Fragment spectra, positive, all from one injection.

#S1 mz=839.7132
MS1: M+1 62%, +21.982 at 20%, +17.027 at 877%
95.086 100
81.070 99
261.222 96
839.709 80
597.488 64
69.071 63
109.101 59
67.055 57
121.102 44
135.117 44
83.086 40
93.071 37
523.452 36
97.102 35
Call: Fragments with one fitting formula: 109.101 C8H13+, 95.086 C7H11+, 81.070 C6H9+, 69.071 C5H9+, 67.055 C5H7+. Retention 837 s.

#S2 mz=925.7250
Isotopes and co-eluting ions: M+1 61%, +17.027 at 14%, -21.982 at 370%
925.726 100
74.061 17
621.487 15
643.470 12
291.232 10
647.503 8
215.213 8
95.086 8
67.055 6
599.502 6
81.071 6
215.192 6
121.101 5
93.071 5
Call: Ion formula probably C59H98NaO6+. Another ion of the same compound would help confirm this. Retention 840 s.

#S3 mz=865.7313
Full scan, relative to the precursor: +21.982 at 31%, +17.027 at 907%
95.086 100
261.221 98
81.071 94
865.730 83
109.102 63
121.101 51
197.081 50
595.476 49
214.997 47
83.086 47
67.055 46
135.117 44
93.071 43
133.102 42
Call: Ion C56H97O6+, likely [M+H]+ of C56H96O6; structure open. A better scan would help confirm this. Retention 841 s.

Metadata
Sample origin: Danio rerio
Instrument: Thermo Q Exactive HF-X Orbitrap
Study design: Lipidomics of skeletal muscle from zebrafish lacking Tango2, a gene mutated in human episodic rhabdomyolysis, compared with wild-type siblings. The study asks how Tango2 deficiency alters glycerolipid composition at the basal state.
Time: 4 weeks
Material: muscle
Genotype: wild type
Method: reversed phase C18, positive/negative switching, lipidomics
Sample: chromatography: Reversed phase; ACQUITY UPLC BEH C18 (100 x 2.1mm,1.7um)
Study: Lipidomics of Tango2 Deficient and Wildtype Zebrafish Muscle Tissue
